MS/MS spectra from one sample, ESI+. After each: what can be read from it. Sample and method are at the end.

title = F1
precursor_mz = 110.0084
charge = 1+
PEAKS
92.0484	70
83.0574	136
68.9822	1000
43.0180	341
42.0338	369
By mass alone: 43.0180 C2H3O+. Eluted at 64.4 min.

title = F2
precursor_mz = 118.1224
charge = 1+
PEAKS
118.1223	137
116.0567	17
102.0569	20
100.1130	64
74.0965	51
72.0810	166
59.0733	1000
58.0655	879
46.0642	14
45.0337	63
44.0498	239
[M+H]+ of C6H15NO, probably N,N-Diethylethanolamine, CCN(CC)CCO. Likely class: Organonitrogen compounds. Confidence 0.80. Eluted at 65.4 min.
Structure candidates for C6H15NO [M+H]+, most likely first: 0.80 N,N-Diethylethanolamine, CCN(CC)CCO; 0.20 none of these
Peaks: 44.0498 = C2H6N+; 45.0337 = C2H5O+; 58.0655 = C3H8N+; 72.0810 = C4H10N+; 74.0965 = C4H12N+; 100.1130 = C6H14N+; 118.1223 = precursor

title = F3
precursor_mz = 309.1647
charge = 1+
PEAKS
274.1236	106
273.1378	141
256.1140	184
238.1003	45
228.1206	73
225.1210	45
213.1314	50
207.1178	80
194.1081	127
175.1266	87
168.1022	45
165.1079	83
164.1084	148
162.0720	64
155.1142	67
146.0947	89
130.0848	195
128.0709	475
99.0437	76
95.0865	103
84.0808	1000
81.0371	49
Likely formula C12H24N2O7 ([M+H]+, ion C12H25N2O7+). Likely class: Carboxylic acids and derivatives. Confidence 0.86. Eluted at 65.3 min.
Structure candidates for C12H24N2O7 [M+H]+, most likely first: 0.46 fructosyl-lysine, NC(CCCCNCC(=O)C(O)C(O)C(O)CO)C(=O)O; 0.05 e-Fructoselysine, NC(CCCCNCC1(O)OC(CO)C(O)C1O)C(=O)O; 0.05 NC(CCCCNCC1(O)OCC(O)C(O)C1O)C(=O)O; 0.44 none of these
Peaks: 84.0808 = C5H10N+; 95.0865 = C7H11+; 99.0437 = C5H7O2+; 128.0709 = C6H10NO2+; 168.1022 = C9H14NO2+

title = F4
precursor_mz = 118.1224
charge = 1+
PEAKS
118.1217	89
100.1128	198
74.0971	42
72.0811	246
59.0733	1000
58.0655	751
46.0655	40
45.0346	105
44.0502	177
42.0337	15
[M+H]+ of C6H15NO, probably N,N-Diethylethanolamine, CCN(CC)CCO. Likely class: Organonitrogen compounds. Confidence 0.80. Eluted at 64.3 min.
Structure candidates for C6H15NO [M+H]+, most likely first: 0.80 N,N-Diethylethanolamine, CCN(CC)CCO; 0.20 none of these
Peaks: 44.0502 = C2H6N+; 45.0346 = C2H5O+; 46.0655 = C2H8N+; 58.0655 = C3H8N+; 72.0811 = C4H10N+; 74.0971 = C4H12N+; 100.1128 = C6H14N+; 118.1217 = precursor

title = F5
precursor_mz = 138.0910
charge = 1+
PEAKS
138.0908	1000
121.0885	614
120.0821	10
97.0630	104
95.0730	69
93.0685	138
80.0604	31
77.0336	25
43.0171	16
Likely formula C8H11NO ([M+H]+, ion C8H12NO+). Confidence 0.72. Eluted at 64.6 min.
Structure candidates, most likely first: 0.25 2,4,6-Trimethylpyridine 1-oxide, Cc1cc(C)[n+]([O-])c(C)c1 as [M+H]+; 0.13 1-hydroxy-2,4,5-trimethylpyridin-1-ium, Cc1cc(C)[n+](O)cc1C as [M]+; 0.09 1-hydroxy-2,3,6-trimethylpyridin-1-ium, Cc1ccc(C)[n+](O)c1C as [M]+; 0.07 1-hydroxy-2,3,4-trimethylpyridin-1-ium, Cc1cc[n+](O)c(C)c1C as [M]+; 0.04 2,3,5-trimethyl-1-oxidopyridin-1-ium, Cc1cc(C)c(C)[n+]([O-])c1 as [M+H]+; 0.42 none of these
Peaks: 121.0885 = C8H11N+•; 138.0908 = precursor

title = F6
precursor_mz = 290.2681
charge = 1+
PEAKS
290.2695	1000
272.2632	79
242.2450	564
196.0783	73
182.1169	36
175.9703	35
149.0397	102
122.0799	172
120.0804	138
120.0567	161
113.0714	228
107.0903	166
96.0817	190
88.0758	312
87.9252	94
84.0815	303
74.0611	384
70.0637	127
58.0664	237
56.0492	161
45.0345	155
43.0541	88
Ion formula probably C16H36NO3+. Eluted at 65.7 min.

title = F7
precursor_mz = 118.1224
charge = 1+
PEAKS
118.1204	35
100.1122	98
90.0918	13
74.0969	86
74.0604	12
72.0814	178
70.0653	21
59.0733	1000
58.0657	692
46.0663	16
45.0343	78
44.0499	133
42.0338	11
[M+H]+ of C6H15NO, probably N,N-Diethylethanolamine, CCN(CC)CCO. Likely class: Organonitrogen compounds. Confidence 0.80. Eluted at 64.8 min.
Structure candidates for C6H15NO [M+H]+, most likely first: 0.80 N,N-Diethylethanolamine, CCN(CC)CCO; 0.20 none of these
Peaks: 44.0499 = C2H6N+; 45.0343 = C2H5O+; 58.0657 = C3H8N+; 72.0814 = C4H10N+; 74.0969 = C4H12N+; 100.1122 = C6H14N+

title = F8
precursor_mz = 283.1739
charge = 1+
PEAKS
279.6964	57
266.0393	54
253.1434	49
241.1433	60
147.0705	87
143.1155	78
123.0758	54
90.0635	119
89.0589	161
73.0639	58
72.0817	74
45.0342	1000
[M+H]+ of C12H26O7, probably Hexaethylene glycol, OCCOCCOCCOCCOCCOCCO. Likely class: Organooxygen compounds. A better scan would help confirm this. Confidence 0.89. Eluted at 65.2 min.
Structure candidates for C12H26O7 [M+H]+, most likely first: 0.89 Hexaethylene glycol, OCCOCCOCCOCCOCCOCCO; 0.11 none of these
Peaks: 45.0342 = C2H5O+; 73.0639 = C4H9O+; 89.0589 = C4H9O2+ from *CCOCCO

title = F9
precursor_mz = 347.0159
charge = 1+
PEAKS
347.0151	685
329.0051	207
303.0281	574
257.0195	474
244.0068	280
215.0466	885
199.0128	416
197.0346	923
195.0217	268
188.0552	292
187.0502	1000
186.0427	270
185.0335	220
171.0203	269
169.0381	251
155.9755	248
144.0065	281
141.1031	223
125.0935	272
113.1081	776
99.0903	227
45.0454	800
[M+H]+ of C12H6ClF3N4O3; best candidate, uncertain: O=C(O)c1cnn(-c2nc3cc(OC(F)(F)F)c(Cl)cc3[nH]2)c1. Confidence 0.52. Eluted at 65.1 min.
Structure candidates for C12H6ClF3N4O3 [M+H]+, most likely first: 0.52 O=C(O)c1cnn(-c2nc3cc(OC(F)(F)F)c(Cl)cc3[nH]2)c1; 0.48 none of these
Peaks: 171.0203 = C6H4FN2O3+; 187.0502 = C10H7N2O2+; 215.0466 = C11H7N2O3+; 244.0068 = C9H5ClF2N3O+; 329.0051 = C12H5ClF3N4O2+; 347.0151 = precursor

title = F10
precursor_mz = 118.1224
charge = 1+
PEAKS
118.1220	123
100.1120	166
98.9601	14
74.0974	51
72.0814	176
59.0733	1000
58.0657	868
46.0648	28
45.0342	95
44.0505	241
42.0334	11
[M+H]+ of C6H15NO, probably N,N-Diethylethanolamine, CCN(CC)CCO. Likely class: Organonitrogen compounds. Confidence 0.80. Eluted at 65.9 min.
Structure candidates for C6H15NO [M+H]+, most likely first: 0.80 N,N-Diethylethanolamine, CCN(CC)CCO; 0.20 none of these
Peaks: 44.0505 = C2H6N+; 45.0342 = C2H5O+; 58.0657 = C3H8N+; 72.0814 = C4H10N+; 74.0974 = C4H12N+; 100.1120 = C6H14N+; 118.1220 = precursor

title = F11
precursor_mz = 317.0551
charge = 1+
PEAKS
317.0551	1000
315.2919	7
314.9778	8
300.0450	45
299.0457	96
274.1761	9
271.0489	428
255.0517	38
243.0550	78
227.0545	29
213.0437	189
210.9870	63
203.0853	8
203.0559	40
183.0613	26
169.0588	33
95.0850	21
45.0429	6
Losses from the precursor: H2O to 299.0457, CH2O2 to 271.0489, C2H2O3 to 243.0550. Candidate ion formulas, none certain: C10H13N4O6S+ (score 0.45, explains 82%). Eluted at 65.1 min.

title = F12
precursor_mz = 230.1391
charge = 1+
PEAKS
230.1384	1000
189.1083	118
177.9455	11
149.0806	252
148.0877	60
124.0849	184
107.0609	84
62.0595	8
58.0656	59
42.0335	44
Ion formula C12H16N5+; adduct and structure open. A better scan would help confirm this. Eluted at 64.2 min.

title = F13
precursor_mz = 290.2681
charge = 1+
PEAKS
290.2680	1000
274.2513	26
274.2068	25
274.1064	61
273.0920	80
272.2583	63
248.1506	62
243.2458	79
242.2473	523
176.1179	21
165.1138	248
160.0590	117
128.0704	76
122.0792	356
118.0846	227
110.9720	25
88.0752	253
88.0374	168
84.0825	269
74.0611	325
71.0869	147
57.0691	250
Likely formula C16H35NO3 ([M+H]+, ion C16H36NO3+). Eluted at 64.7 min.

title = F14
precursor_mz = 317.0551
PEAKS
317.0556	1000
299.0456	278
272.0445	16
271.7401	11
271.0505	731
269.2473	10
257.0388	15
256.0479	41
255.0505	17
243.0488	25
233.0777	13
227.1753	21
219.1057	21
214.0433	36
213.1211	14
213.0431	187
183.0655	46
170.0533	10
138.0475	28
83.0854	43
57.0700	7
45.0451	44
Losses from the precursor: H2O to 299.0456, CH2O2 to 271.0505. By mass alone: 83.0854 C6H11+. Candidate ion formulas, none certain: C10H13N4O6S+ (score 0.37, explains 75%). Eluted at 65.6 min.

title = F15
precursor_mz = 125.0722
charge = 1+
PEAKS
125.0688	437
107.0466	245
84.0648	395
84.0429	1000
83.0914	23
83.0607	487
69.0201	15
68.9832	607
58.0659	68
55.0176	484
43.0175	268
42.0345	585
Ion formula C6H9N2O+; adduct and structure open. Eluted at 64.2 min.

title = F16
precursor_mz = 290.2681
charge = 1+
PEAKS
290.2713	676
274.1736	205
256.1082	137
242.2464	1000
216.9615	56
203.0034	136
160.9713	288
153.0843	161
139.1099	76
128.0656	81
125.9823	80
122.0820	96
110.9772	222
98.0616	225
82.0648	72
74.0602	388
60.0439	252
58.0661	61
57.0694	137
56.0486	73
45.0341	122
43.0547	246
Likely formula C16H35NO3 ([M+H]+, ion C16H36NO3+). Confidence 0.76. Eluted at 65.2 min.
Peaks: 43.0547 = C3H7+; 45.0341 = C2H5O+; 56.0486 = C3H6N+; 57.0694 = C4H9+; 58.0661 = C3H8N+; 60.0439 = C2H6NO+; 74.0602 = C3H8NO+; 82.0648 = C5H8N+; 122.0820 = C4H12NO3+; 242.2464 = C15H32NO+; 290.2713 = precursor

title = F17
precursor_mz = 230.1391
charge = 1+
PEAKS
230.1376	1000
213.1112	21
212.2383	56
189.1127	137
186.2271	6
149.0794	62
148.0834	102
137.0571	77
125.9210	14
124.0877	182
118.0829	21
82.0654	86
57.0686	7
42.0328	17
By mass alone: 82.0654 C5H8N+, 42.0328 C2H4N+. Eluted at 64.8 min.

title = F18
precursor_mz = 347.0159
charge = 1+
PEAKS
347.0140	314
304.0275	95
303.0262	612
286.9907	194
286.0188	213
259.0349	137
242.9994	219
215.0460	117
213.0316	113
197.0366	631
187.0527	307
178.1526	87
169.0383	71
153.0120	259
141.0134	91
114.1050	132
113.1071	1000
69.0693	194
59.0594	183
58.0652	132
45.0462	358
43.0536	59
Losses from the precursor: CO2 to 303.0262. By mass alone: 113.1071 C6H13N2+, 69.0693 C5H9+, 59.0594 C2H7N2+, 58.0652 C3H8N+, 43.0536 C3H7+. Candidate ion formulas, none certain: C9H14N2NaO7P2+ (score 0.08, explains 77%). Eluted at 65.7 min.

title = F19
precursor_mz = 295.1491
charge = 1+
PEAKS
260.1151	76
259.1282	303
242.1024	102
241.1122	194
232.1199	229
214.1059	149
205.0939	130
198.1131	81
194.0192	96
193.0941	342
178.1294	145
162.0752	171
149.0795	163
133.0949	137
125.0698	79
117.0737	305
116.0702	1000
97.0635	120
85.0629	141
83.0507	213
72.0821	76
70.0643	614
Ion formula probably C11H23N2O7+. The call may need more than this one scan. Confidence 0.67. Eluted at 65.7 min.
Peaks: 70.0643 = C4H8N+; 97.0635 = C6H9O+; 116.0702 = C5H10NO2+; 125.0698 = C6H9N2O+; 149.0795 = C6H13O4+; 162.0752 = C6H12NO4+; 198.1131 = C10H16NO3+; 214.1059 = C10H16NO4+; 242.1024 = C11H16NO5+; 259.1282 = C11H19N2O5+

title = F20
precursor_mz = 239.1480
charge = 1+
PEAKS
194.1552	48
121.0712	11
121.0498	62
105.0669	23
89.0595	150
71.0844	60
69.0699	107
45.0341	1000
[M+H]+ of C10H22O6, probably pentaethylene glycol, OCCOCCOCCOCCOCCO. Likely class: Organooxygen compounds. Confidence 0.76. Eluted at 64.4 min.
Structure candidates for C10H22O6 [M+H]+, most likely first: 0.76 pentaethylene glycol, OCCOCCOCCOCCOCCO; 0.24 none of these
Peaks: 45.0341 = C2H5O+; 69.0699 = C5H9+; 71.0844 = C5H11+; 89.0595 = C4H9O2+ from *CCOCCO; 121.0498 = C4H9O4+

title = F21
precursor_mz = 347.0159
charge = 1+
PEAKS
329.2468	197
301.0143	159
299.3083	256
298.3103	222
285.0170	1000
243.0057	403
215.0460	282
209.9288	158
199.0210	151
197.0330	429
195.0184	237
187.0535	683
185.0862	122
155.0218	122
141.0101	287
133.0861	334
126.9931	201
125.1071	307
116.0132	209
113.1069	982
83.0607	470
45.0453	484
By mass alone: 125.1071 C7H13N2+, 113.1069 C6H13N2+, 83.0607 C4H7N2+. Candidate ion formulas, none certain: C9H14N2NaO7P2+ (score 0.08, explains 81%). Eluted at 64.5 min.

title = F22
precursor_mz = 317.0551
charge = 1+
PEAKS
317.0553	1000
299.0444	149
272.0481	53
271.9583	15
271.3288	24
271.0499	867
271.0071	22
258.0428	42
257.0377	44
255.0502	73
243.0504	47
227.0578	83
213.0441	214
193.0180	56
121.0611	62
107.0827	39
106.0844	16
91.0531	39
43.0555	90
Losses from the precursor: H2O to 299.0444, CH2O2 to 271.0499. By mass alone: 43.0555 C3H7+. Candidate ion formulas, none certain: C10H13N4O6S+ (score 0.49, explains 83%). Eluted at 64.5 min.

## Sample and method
Sample origin: Homo sapiens
Instrument: 6545 Q-TOF LC/MS
Dataset: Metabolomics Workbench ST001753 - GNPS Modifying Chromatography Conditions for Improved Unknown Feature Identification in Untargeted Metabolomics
Keywords: GNPS
